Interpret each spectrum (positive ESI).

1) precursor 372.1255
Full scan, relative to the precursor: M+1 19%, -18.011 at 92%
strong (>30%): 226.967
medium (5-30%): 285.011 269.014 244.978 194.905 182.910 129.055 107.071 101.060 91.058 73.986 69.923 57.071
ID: Formula: undetermined. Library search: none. tR 3360 s. CE 30.

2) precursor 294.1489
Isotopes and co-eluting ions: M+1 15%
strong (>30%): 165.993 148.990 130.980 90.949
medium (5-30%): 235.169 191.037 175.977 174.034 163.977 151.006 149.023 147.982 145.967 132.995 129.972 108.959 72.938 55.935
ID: Probably not a sample metabolite as such: iron adduct ion, FeC12H30O4+. (p = 0.83). tR 3348 s. CE 30.

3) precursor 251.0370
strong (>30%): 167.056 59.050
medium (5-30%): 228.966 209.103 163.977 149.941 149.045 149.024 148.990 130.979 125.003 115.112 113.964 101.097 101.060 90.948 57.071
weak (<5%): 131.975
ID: Formula: undetermined. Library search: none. The spectrum may be mixed. tR 3374 s. CE 30.

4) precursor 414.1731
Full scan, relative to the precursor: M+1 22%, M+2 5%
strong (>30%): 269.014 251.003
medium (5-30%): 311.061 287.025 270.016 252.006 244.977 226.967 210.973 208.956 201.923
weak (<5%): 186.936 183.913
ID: Probably not a sample metabolite as such: iron adduct ion, FeC16H38O6S+. (p = 0.77). tR 3356 s. CE 30.

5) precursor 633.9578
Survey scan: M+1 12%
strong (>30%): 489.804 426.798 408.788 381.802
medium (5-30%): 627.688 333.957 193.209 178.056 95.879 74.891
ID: Reads as inorganic or metal-containing ion. (p = 0.65). tR 3357 s. CE 30.

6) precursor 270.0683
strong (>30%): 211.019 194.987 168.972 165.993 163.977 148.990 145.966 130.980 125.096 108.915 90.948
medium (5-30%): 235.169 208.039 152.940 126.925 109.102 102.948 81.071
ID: Formula: undetermined. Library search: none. tR 3356 s. CE 30.

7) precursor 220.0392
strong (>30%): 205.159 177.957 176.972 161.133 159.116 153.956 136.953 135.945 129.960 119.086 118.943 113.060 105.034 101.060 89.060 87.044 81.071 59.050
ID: Probably not a sample metabolite as such: iron adduct ion, FeC7H16O4+. (p = 0.62). tR 3360 s. CE 30.

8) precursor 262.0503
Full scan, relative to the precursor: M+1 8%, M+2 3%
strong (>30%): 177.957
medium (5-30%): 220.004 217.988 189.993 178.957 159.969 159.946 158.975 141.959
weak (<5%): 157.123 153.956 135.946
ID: Probably not a sample metabolite as such: iron adduct ion, FeC9H18O5+. (p = 0.86). tR 3360 s. CE 30.

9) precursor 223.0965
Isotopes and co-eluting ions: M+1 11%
strong (>30%): 149.024 [C8H5O3+ (loss of C4H10O)]
medium (5-30%): 207.159 177.055 [C10H9O3+ (loss of C2H6O)] 163.039 [C9H7O3+ (loss of C3H8O)] 151.097 150.027 107.071 [C4H11O3+] 101.097 89.061 [C4H9O2+] 87.045 [C4H7O2+]
weak (<5%): 163.133 133.086 97.008 57.071 [C4H9+]
ID: Likely Diethyl phthalate, CCOC(=O)c1ccccc1C(=O)OCC (C12H14O4, [M+H]+). Likely class: Benzene and substituted derivatives. (p = 0.85). tR 3370 s. CE 30.
Structure candidates for C12H14O4 [M+H]+, most likely first: Diethyl phthalate, CCOC(=O)c1ccccc1C(=O)OCC (0.85); not listed (0.15)

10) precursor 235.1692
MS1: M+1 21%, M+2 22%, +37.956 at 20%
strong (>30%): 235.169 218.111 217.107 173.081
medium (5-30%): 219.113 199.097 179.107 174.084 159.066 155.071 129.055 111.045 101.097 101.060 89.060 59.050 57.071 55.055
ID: Tentative composition C15H23O2+. The call may need more than this one scan. Some main peaks are unassigned, so the spectrum may be mixed. tR 3371 s. CE 30.

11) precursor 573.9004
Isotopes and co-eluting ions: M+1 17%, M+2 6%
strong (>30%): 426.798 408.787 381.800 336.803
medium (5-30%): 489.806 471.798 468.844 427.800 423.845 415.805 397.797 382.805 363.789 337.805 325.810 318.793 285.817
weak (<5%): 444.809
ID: Reads as inorganic or metal-containing ion. (p = 0.80). tR 3362 s. CE 30.

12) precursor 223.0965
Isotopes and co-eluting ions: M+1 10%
strong (>30%): 149.024 [C8H5O3+ (loss of C4H10O)]
medium (5-30%): 207.159 177.055 [C10H9O3+ (loss of C2H6O)] 163.134 163.039 [C9H7O3+ (loss of C3H8O)] 151.097 150.027 133.086 107.071 [C4H11O3+] 101.097 89.061 [C4H9O2+] 87.045 [C4H7O2+] 57.071 [C4H9+]
weak (<5%): 97.008
ID: Likely Diethyl phthalate, CCOC(=O)c1ccccc1C(=O)OCC (C12H14O4, [M+H]+). Likely class: Benzene and substituted derivatives. (p = 0.85). tR 3353 s. CE 30.
Structure candidates for C12H14O4 [M+H]+, most likely first: Diethyl phthalate, CCOC(=O)c1ccccc1C(=O)OCC (0.85); not listed (0.15)

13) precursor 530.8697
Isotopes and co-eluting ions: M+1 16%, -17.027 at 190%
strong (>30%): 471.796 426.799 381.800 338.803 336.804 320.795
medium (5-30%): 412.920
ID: Reads as inorganic or metal-containing ion. (p = 0.80). tR 3366 s. CE 30.

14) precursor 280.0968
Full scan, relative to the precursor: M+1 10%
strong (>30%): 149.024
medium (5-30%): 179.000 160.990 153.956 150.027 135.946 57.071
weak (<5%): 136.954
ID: Tentative formulas, best first: C17H14NO3+ (score 0.39, explains 29%). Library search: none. tR 3348 s. CE 30.

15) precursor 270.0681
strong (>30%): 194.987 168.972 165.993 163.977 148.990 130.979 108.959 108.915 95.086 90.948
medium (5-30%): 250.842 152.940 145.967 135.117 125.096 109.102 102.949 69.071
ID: Formula: undetermined. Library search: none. tR 3374 s. CE 30.

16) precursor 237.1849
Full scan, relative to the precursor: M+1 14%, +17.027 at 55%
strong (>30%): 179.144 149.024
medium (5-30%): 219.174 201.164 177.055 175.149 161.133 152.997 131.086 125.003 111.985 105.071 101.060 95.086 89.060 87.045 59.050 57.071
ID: C15H25O2+; most likely C15H24O2 as [M+H]+. No structure assigned. Some main peaks are unassigned, so the spectrum may be mixed. tR 3371 s. CE 30.

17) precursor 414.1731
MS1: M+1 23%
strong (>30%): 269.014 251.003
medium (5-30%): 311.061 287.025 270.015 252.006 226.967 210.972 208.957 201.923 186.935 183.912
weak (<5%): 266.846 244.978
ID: Probably not a sample metabolite as such: iron adduct ion, FeC16H38O6S+. (p = 0.77). tR 3374 s. CE 30.

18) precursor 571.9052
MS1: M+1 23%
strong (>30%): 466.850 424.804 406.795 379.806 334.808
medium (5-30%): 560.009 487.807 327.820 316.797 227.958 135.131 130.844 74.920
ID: Reads as inorganic or metal-containing ion. (p = 0.80). tR 3353 s. CE 30.

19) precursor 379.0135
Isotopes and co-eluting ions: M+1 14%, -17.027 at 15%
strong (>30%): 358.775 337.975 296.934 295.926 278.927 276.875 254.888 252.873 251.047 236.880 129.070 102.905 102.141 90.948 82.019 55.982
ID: Reads as inorganic or metal-containing ion. (p = 0.80). tR 3360 s. CE 30.

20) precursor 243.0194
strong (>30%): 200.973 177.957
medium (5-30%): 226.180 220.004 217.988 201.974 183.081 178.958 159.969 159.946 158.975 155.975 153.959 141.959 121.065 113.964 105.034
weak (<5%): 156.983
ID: Reads as inorganic or metal-containing ion. (p = 0.80). tR 3348 s. CE 30.

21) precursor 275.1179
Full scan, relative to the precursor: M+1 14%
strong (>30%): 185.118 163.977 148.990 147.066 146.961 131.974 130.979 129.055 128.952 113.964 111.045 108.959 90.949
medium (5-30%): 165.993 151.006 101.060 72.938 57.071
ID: Probably not a sample metabolite as such: iron adduct ion, FeC11H25NO3+. (p = 0.91). tR 3350 s. CE 30.

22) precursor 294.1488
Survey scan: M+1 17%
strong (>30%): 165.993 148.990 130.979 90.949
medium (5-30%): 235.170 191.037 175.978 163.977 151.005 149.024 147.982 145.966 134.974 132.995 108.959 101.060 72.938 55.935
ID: Probably not a sample metabolite as such: iron adduct ion, FeC12H30O4+. (p = 0.83). tR 3366 s. CE 30.

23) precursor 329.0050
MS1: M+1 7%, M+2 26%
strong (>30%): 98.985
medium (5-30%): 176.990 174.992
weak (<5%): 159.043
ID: Tentative formulas, best first: C6H11N4O8P2+ (score 0.12, explains 51%). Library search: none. tR 3364 s. CE 30.

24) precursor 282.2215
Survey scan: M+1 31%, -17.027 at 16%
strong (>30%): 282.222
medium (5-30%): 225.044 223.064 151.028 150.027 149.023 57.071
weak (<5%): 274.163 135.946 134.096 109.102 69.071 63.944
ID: Reads as siloxane background ion. (p = 0.95). tR 3372 s. CE 30.

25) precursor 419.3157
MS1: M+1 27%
strong (>30%): 149.024 [C8H5O3+] 85.102 [C6H13+] 71.086 [C5H11+] 57.071 [C4H9+]
medium (5-30%): 338.281 196.808 138.941 85.107 79.966
ID: C26H43O4+; most likely C26H42O4 as [M+H]+. No structure assigned. Likely class: Benzene and substituted derivatives. (p = 0.96). tR 3358 s. CE 30.
Structure candidates for C26H42O4 [M+H]+, most likely first: Diisononyl phthalate, CC(C)CCCCCCOC(=O)c1ccccc1C(=O)OCCCCCCC(C)C (0.30); Bis(3,5,5-trimethylhexyl) phthalate, CC(CCOC(=O)c1ccccc1C(=O)OCCC(C)CC(C)(C)C)CC(C)(C)C (0.05); bis(2,4-dimethylheptyl) benzene-1,2-dicarboxylate, CCCC(C)CC(C)COC(=O)c1ccccc1C(=O)OCC(C)CC(C)CCC (0.03); not listed (0.62)

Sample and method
Species named by the depositors: Reticulitermes speratus
Mass spectrometer: Q Exactive
Run details: isolate: QF_MT552; tissue: Queen food; organism: Reticulitermes speratus
